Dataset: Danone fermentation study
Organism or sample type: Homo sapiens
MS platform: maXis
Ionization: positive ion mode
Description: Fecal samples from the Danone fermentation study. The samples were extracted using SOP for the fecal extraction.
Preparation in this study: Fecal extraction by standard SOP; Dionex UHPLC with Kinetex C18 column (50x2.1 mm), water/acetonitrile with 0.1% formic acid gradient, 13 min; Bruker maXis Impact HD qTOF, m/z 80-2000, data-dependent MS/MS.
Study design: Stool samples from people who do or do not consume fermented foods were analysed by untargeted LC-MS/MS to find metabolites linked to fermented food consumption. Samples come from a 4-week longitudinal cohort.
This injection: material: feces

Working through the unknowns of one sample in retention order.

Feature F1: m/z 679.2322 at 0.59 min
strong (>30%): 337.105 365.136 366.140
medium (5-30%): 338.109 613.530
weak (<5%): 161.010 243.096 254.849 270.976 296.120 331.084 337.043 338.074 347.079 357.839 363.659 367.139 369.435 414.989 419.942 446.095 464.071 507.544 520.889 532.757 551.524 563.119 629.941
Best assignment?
Formula candidates: C35H39N2O10S+ 0.21. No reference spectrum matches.

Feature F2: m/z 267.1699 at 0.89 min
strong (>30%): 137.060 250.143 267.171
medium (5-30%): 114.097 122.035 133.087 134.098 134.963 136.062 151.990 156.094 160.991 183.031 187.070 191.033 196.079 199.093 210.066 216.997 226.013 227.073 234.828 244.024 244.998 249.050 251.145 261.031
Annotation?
Likely formula C14H22N2O3 ([M+H]+, ion C14H23N2O3+).

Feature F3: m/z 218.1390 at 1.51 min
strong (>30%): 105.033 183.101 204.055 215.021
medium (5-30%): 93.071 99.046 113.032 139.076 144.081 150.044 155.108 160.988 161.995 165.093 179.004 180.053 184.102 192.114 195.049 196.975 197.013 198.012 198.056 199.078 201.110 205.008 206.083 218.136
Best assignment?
The ion is C10H20NO4+.

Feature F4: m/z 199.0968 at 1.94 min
strong (>30%): 181.087 [C10H13O3+ loss of H2O] 199.094
medium (5-30%): 95.051 99.043 101.062 105.035 111.081 [C7H11O+ loss of C3H4O3] 121.067 128.950 135.079 152.044 153.090 158.961 163.069 176.968 180.076 180.900 181.052 181.139 182.090 188.062
weak (<5%): 99.067 100.046 115.958 125.034 151.074 153.053 178.996
Annotation?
Likely formula C10H14O4 ([M+H]+, ion C10H15O4+). Estimated probability 0.74.

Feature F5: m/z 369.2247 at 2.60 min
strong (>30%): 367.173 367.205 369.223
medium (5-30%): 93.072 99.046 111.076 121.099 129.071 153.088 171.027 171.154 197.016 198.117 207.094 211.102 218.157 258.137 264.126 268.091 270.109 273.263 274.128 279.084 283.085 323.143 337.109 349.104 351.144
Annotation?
Low-mass fragments fit 129.071 C10H9+. No confident formula. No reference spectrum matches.

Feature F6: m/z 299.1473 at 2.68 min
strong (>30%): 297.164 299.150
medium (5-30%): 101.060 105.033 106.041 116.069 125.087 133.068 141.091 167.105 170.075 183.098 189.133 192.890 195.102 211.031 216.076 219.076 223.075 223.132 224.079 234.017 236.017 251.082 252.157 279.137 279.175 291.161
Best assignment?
Mass differences fit C5H8O4 to 167.105. Low-mass fragments fit 141.091 C8H13O2+, 101.060 C5H9O2+. No confident formula. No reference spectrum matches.

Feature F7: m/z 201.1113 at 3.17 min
strong (>30%): 113.096 [C7H13O+ loss of C3H4O3] 141.090 [C8H13O2+ loss of C2H4O2]
medium (5-30%): 93.070 [C7H9+] 95.083 112.110 114.969 116.987 123.080 [C8H11O+ loss of C2H6O3] 138.026 139.035 144.096 153.061 154.069 167.044 172.131 177.973 183.056 189.075 201.113 [C10H17O4+ precursor]
weak (<5%): 109.043 109.102 [C8H13+ loss of C2H4O4] 110.051 159.044 164.079 173.114 176.975 180.013 186.070
Which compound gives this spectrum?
Ion formula probably C10H17O4+. This scan alone may not settle the call. Estimated probability 0.87.

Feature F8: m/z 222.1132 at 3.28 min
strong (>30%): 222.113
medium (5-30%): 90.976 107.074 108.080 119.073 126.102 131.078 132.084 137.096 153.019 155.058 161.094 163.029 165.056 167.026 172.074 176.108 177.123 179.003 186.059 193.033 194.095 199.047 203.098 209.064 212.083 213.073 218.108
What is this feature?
Mass differences fit CH2O2 to 176.108. Low-mass fragments fit 137.096 C9H13O+, 126.102 C6H12N3+. No confident formula. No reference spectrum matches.
